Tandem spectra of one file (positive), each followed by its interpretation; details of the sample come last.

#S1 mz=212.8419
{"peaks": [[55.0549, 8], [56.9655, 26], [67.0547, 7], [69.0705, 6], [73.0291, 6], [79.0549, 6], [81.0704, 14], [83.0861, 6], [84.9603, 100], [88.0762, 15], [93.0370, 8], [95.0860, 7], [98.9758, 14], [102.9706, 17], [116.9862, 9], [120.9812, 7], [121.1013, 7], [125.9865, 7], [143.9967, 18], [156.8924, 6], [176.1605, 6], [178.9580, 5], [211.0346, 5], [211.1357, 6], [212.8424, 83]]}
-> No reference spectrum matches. No confident formula. Retention time: 3.9 min.

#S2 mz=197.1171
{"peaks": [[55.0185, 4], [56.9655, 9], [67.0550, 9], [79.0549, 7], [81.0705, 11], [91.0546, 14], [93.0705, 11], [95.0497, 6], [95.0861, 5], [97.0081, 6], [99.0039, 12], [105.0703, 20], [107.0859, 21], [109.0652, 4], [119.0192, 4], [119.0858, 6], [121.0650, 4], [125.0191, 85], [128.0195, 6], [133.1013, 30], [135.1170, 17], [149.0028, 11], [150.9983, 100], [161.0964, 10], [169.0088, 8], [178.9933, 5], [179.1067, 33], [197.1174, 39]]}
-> Likely formula C11H16O3 ([M+H]+, ion C11H17O3+). Retention time: 3.9 min.

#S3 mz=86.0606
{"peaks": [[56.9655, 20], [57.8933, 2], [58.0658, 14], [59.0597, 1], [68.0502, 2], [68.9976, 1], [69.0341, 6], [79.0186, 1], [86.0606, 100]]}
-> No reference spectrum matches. No confident formula. Precursor loses NH3 to 69.0341, H2O to 68.0502, CO to 58.0658. Small ions: 69.0341 C4H5O+, 68.0502 C4H6N+, 58.0658 C3H8N+. Retention time: 3.9 min.

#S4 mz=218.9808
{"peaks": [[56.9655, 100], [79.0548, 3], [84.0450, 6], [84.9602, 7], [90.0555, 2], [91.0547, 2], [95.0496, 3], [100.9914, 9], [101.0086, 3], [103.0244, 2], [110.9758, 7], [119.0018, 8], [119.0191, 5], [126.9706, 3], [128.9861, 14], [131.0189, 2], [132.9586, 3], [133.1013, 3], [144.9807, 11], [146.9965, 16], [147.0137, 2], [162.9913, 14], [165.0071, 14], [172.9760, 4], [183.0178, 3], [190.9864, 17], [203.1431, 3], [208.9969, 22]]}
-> Probably not a sample metabolite as such: calcium adduct ion, CaC5H7O7+. Retention time: 3.9 min.

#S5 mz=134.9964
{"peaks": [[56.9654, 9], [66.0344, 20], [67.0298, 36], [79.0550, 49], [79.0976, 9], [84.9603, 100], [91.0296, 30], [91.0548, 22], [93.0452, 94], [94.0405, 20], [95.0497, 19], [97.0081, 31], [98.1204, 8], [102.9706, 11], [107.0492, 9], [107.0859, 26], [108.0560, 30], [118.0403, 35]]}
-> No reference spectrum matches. No confident formula. Precursor loses CH4O to 102.9706. Small ions: 67.0298 C3H3N2+. Retention time: 3.9 min.

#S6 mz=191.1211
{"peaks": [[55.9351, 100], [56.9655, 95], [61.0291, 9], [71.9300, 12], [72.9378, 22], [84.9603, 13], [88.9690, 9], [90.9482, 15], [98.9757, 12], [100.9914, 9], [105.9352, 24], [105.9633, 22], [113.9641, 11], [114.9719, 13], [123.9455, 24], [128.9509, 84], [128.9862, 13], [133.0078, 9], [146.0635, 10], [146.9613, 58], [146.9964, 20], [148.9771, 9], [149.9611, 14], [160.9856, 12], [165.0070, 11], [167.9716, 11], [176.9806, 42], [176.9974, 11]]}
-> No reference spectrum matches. No confident formula. Precursor loses C2H7N to 146.0635. Retention time: 3.9 min.

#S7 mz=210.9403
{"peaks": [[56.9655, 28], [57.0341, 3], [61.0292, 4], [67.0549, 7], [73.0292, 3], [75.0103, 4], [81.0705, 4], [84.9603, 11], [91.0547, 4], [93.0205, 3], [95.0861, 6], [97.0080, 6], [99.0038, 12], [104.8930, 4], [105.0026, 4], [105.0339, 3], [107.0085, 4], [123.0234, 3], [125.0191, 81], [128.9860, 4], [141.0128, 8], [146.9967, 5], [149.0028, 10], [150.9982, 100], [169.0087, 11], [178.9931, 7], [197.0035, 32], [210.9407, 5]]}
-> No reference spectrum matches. No confident formula. Retention time: 3.9 min.

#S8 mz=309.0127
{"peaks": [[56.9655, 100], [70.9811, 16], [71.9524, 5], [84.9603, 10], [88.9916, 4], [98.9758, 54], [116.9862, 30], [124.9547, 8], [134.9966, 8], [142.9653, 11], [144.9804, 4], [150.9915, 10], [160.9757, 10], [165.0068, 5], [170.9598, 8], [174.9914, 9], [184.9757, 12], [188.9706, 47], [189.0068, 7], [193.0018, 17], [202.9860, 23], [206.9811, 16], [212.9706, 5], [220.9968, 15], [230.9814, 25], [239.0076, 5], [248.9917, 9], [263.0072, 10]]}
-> Reads as inorganic or metal-containing ion. Retention time: 3.9 min.

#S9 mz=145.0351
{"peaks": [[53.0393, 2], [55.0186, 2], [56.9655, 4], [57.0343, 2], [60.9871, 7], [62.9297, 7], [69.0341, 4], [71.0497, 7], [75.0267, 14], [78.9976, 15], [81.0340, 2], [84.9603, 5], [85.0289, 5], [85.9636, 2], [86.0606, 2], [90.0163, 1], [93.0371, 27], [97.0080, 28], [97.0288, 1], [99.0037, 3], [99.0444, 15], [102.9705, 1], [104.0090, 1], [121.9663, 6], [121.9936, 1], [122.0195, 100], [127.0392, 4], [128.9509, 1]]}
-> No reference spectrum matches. No confident formula. Retention time: 4.0 min.

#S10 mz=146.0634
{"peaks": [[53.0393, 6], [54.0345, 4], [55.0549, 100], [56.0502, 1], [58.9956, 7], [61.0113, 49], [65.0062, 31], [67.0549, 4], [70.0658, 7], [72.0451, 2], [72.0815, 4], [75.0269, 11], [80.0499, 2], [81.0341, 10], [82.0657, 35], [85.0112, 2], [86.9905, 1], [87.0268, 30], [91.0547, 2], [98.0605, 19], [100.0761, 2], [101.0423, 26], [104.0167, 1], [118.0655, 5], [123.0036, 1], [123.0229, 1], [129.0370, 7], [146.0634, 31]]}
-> [M+H]+ of C6H11NOS; best candidate, uncertain: 5-methylsulfinylpentyl nitrile, C[S+]([O-])CCCCC#N. Retention time: 4.0 min.
Chance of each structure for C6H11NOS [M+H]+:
5-methylsulfinylpentyl nitrile, C[S+]([O-])CCCCC#N, p=0.66
other, p=0.34
Annotated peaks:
53.0393 C4H5+
54.0345 C3H4N+
55.0549 C4H7+
58.9956 C2H3S+
61.0113 C2H5S+
65.0062 CH5OS+
70.0658 C4H8N+
72.0815 C4H10N+
75.0269 C3H7S+
81.0341 C5H5O+
82.0657 C5H8N+
87.0268 C4H7S+
98.0605 C5H8NO+
101.0423 C5H9S+
129.0370 C6H9OS+
146.0634 precursor

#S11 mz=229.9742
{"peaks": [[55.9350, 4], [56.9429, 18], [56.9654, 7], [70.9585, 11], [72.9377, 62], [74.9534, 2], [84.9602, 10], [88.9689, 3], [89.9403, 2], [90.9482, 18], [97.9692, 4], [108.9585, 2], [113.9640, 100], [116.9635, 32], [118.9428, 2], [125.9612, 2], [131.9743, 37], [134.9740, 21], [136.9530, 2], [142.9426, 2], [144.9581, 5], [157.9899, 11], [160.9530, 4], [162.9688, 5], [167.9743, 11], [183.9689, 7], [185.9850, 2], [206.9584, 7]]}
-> Reads as inorganic or metal-containing ion. Retention time: 4.0 min.

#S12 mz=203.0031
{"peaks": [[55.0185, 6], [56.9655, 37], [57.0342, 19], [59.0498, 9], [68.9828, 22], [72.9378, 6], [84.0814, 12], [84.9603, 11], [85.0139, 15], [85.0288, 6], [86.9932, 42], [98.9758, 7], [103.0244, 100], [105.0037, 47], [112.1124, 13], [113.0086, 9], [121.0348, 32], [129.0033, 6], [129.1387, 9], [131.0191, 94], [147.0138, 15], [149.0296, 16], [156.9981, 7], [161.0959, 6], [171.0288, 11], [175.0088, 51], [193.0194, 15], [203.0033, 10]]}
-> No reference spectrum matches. No confident formula. Precursor loses CO to 175.0088. Small ions: 85.0288 C4H5O2+, 57.0342 C3H5O+, 55.0185 C3H3O+. Retention time: 4.0 min.

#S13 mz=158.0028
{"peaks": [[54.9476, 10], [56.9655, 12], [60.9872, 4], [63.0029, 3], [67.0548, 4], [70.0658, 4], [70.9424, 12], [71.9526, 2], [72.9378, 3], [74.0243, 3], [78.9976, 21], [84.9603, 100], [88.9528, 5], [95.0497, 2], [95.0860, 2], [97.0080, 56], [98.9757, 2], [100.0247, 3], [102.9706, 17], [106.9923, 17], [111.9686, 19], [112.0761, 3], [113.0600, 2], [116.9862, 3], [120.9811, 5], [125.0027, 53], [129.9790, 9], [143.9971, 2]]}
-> Probably not a sample metabolite as such: calcium adduct ion, CaC6H4N3+. Retention time: 4.0 min.

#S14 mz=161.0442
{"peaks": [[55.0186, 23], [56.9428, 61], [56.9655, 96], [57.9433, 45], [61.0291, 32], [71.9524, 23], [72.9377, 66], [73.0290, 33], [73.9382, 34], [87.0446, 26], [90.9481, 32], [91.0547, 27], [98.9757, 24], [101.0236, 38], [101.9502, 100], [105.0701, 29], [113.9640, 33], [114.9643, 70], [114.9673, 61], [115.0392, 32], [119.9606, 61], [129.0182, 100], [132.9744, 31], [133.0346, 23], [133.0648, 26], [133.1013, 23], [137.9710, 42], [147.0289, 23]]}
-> Likely formula C6H8O5 ([M+H]+, ion C6H9O5+). Some main peaks are unassigned, so the spectrum may be mixed. Retention time: 4.1 min.

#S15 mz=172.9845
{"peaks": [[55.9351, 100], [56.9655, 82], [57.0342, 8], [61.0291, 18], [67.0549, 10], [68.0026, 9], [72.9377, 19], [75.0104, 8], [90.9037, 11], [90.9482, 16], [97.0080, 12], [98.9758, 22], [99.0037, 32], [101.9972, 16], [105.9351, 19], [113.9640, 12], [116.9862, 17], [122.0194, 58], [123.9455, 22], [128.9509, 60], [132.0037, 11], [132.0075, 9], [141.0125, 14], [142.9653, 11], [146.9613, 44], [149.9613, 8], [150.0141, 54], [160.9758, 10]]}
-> Reads as inorganic or metal-containing ion. A better scan would help confirm this. Retention time: 4.1 min.

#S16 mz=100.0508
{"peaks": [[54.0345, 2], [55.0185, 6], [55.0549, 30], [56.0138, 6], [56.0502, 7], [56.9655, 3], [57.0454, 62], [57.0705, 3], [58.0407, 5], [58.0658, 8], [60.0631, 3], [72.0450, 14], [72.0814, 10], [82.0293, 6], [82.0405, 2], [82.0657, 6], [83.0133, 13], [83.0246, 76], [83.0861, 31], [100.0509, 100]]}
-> Ion formula probably C3H6N3O+. Retention time: 4.2 min.
Annotated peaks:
56.0138 C2H2NO+
57.0454 C2H5N2+
83.0246 C3H3N2O+
100.0509 precursor

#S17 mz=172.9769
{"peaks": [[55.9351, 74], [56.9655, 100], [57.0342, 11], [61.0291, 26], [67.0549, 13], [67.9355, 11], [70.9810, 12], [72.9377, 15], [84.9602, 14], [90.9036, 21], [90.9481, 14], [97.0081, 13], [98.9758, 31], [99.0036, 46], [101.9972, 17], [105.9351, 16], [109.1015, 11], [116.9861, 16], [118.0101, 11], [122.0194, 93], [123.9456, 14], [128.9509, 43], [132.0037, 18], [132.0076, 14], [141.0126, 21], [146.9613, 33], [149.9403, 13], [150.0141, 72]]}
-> Probably not a sample metabolite as such: iron adduct ion, FeC5H6N2Na+. Retention time: 4.2 min.

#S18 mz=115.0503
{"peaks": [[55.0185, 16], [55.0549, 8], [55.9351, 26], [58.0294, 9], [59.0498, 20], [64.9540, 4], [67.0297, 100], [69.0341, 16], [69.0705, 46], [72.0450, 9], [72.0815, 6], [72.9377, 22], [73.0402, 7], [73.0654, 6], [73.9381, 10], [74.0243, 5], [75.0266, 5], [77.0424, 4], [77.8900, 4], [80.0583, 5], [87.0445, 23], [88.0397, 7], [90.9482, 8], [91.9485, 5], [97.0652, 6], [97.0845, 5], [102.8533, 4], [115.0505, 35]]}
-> Ion formula probably C4H7N2O2+. Retention time: 4.2 min.
Annotated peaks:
55.0185 C3H3O+
58.0294 C2H4NO+
59.0498 C3H7O+
67.0297 C3H3N2+
72.0450 C3H6NO+
73.0402 C2H5N2O+
74.0243 C2H4NO2+
88.0397 C3H6NO2+
115.0505 precursor

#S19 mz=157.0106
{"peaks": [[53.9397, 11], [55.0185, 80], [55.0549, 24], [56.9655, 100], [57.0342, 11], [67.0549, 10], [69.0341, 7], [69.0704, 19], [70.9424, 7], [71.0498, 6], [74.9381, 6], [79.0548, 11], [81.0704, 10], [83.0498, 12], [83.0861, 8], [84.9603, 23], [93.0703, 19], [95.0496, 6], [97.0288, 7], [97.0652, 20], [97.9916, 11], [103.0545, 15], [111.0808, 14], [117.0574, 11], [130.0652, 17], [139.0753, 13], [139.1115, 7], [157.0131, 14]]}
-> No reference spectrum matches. No confident formula. Small ions: 57.0342 C3H5O+, 55.0185 C3H3O+. Retention time: 4.2 min.

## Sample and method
Organism or sample type: Arabidopsis thaliana
Mass spectrometer: Q Exactive
Extract: methanol-water (1:1)
Genotype: sulfotransferase 2a mutant
Method: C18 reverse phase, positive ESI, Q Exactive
Setting: ambient light
Treatment: wounding
Material: leaves
Time: 3 h after wounding
Study: Athaliana WT mutant 0-6h positive mode
